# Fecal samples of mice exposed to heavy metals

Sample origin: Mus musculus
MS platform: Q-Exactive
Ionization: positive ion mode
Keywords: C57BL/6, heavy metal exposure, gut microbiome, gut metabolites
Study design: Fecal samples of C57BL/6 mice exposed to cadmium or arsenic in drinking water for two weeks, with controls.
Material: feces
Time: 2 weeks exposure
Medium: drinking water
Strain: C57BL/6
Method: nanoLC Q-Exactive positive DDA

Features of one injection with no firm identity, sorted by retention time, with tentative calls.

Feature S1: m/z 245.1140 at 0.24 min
70.0660 100 C4H8N+
172.9876 25
245.1139 19 C10H17N2O5+ (precursor)
115.0396 8 C5H7O3+
170.0341 5
154.9753 4
182.9835 3
206.9959 3
207.0720 3
212.9888 3
152.9987 3
85.0293 2
87.0448 2
148.0609 2
164.9849 2
123.9586 2
57.0709 2
161.0288 2
122.9273 2
Ion formula probably C10H17N2O5+. Likely class: Carboxylic acids and derivatives.
Possible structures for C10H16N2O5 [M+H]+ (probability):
Prolylglutamic acid, O=C(O)CCC(NC(=O)C1CCCN1)C(=O)O 31%
not listed 69%

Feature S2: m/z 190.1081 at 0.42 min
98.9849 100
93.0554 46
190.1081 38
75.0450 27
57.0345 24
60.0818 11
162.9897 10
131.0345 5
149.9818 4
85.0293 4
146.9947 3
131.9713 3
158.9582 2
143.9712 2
Ion formula probably C8H16NO4+.

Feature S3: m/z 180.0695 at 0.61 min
134.0276 100 C4H8NO2S+ (C2H6O lost)
56.0505 91 C3H6N+
180.0693 81 C6H14NO3S+ (precursor)
117.9804 76
163.0428 73 C6H11O3S+ (NH3 lost)
163.0188 55
134.0639 55 C5H12NOS+ (CH2O2 lost)
73.9459 55
117.0375 52 C5H9OS+ (CH5NO2 lost)
55.9354 48
102.0556 40 C4H8NO2+ (C2H6OS lost)
105.9354 35
161.9709 28
88.0224 27 C3H6NS+ (C3H8O3 lost)
145.0082 25
114.9570 24
89.9406 24
161.9454 23
143.9597 22
59.0502 20 C3H7O+
89.0604 18 C4H9O2+ (C2H5NOS lost)
116.9725 17
107.9509 17
107.0710 16 C4H11O3+ (C2H3NS lost)
91.9562 15
57.0710 15 C4H9+
115.9646 15
161.0962 12
Likely formula C6H13NO3S ([M+H]+, ion C6H14NO3S+).

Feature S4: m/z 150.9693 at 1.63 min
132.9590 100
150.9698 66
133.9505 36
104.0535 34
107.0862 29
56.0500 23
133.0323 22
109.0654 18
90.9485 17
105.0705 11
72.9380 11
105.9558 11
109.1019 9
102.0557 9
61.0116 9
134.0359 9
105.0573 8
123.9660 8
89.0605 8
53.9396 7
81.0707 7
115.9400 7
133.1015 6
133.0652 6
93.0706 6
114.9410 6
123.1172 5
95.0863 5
Precursor loses H2O to 132.9590, C2H4O2 to 90.9485.

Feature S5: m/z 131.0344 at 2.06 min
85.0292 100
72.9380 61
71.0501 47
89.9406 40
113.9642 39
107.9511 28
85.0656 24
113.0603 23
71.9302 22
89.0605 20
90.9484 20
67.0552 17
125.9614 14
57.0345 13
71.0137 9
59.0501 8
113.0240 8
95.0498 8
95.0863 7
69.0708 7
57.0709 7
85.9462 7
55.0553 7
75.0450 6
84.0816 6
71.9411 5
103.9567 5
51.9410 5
The ion is C5H7O4+. Some main peaks are unassigned, so the spectrum may be mixed.

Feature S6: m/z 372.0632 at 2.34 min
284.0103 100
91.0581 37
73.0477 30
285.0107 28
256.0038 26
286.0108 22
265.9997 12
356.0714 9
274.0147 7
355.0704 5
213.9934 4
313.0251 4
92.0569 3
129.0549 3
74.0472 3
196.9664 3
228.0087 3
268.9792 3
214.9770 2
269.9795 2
Likely iron adduct ion: FeC12H25O7Cl+.

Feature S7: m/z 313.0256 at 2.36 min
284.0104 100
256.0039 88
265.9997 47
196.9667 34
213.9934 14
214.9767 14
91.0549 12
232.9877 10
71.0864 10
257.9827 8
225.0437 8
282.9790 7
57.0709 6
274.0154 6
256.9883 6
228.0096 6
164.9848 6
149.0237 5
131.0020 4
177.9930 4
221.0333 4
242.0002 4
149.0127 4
Low-mass fragments fit 91.0549 C7H7+, 71.0864 C5H11+, 57.0709 C4H9+.

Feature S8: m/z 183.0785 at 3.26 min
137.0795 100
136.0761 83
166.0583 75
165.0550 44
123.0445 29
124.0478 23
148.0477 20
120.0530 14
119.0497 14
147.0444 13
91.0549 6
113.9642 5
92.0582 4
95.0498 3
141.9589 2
Ion formula probably C11H12NaO+. This ion alone may not settle the call. Some main peaks are unassigned, so the spectrum may be mixed.

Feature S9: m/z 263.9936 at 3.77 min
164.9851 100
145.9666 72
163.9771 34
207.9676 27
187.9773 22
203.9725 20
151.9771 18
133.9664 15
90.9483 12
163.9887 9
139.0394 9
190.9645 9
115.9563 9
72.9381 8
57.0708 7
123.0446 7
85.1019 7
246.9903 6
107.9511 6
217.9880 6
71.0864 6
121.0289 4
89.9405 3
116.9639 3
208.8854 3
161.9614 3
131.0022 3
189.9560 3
Likely inorganic or metal-containing ion.

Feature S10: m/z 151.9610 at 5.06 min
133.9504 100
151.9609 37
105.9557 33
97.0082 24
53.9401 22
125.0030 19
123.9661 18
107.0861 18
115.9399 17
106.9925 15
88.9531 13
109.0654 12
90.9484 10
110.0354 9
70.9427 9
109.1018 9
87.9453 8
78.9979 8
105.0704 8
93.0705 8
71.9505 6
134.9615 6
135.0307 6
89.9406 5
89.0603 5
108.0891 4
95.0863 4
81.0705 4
Precursor loses H2O to 133.9504, CO to 123.9661, 2 H2O to 115.9399, CH2O2 to 105.9557.

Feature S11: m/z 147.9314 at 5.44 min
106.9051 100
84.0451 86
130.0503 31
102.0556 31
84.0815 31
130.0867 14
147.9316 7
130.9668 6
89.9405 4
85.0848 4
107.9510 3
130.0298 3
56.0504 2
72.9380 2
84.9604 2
No annotation.

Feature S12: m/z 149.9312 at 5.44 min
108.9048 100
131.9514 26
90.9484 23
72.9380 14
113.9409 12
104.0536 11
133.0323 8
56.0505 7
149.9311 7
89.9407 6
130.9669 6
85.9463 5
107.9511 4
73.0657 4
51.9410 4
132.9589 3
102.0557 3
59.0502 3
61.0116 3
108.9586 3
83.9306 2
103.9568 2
Likely inorganic or metal-containing ion.

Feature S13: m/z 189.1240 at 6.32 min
106.9052 100
143.1184 83 C7H15N2O+ (CH2O2 lost)
86.0972 83 C5H12N+
147.9316 76
132.1024 56 C6H14NO2+ (C2H3NO lost)
75.0563 20 C2H7N2O+
189.1275 14
165.9422 9
121.9662 8
170.9147 7
84.0816 4 C5H10N+
69.0707 4
125.0601 4
171.1159 4
115.0394 4
57.0708 3
149.9813 3
171.9823 3
154.0503 3
143.0868 2
121.9732 2
Likely formula C8H16N2O3 ([M+H]+, ion C8H17N2O3+).

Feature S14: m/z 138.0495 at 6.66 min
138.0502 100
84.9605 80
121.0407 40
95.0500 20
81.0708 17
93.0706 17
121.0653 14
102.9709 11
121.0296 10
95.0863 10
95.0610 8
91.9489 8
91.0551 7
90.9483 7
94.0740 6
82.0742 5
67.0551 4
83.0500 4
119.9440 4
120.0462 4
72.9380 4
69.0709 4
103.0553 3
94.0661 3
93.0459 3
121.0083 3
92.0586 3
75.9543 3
Low-mass fragments fit 93.0706 C7H9+, 91.0551 C7H7+, 67.0551 C5H7+.

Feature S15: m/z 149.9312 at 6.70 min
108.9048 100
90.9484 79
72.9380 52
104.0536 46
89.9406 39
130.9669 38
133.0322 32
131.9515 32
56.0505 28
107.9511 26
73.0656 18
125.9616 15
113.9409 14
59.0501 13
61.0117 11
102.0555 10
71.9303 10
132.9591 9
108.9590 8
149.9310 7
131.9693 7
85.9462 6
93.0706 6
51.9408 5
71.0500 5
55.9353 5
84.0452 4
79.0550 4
Likely inorganic or metal-containing ion.

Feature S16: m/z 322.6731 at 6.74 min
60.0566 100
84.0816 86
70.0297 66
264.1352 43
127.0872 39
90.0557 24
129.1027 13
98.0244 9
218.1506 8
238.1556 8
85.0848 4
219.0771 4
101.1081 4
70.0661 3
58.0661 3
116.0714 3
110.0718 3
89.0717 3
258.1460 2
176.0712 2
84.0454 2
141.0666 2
Low-mass fragments fit 98.0244 C4H4NO2+, 90.0557 C3H8NO2+, 84.0816 C5H10N+, 70.0297 C3H4NO+. Commonly read as 84.0816 (lysine or pipecolate immonium), though other structures fit.

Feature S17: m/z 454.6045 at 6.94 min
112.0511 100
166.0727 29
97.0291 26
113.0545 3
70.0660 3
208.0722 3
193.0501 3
Low-mass fragments fit 112.0511 C4H6N3O+, 97.0291 C5H5O2+.

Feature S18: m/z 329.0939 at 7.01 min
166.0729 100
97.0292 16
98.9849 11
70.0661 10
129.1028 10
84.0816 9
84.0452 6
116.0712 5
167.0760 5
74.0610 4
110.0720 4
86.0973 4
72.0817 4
Low-mass fragments fit 116.0712 C5H10NO2+, 97.0292 C5H5O2+, 84.0816 C5H10N+, 84.0452 C4H6NO+, 70.0661 C4H8N+.

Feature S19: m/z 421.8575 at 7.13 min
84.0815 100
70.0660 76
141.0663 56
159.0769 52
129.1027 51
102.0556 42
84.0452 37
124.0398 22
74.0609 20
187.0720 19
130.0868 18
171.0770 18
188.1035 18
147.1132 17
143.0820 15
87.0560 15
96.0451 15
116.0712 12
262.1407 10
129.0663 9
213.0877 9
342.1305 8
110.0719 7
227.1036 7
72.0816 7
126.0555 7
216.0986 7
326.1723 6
Low-mass fragments fit 171.0770 C7H11N2O3+, 159.0769 C6H11N2O3+, 147.1132 C6H15N2O2+, 143.0820 C6H11N2O2+, 141.0663 C6H9N2O2+, 129.0663 C5H9N2O2+, 116.0712 C5H10NO2+, 110.0719 C5H8N3+, 102.0556 C4H8NO2+, 96.0451 C5H6NO+, 87.0560 C3H7N2O+, 84.0815 C5H10N+, 84.0452 C4H6NO+, 74.0609 C3H8NO+, 72.0816 C4H10N+, 70.0660 C4H8N+. Commonly read as 84.0815 (lysine or pipecolate immonium), 84.0452 (glutamate or glutamine fragment), 70.0660 (proline immonium), though other structures fit.
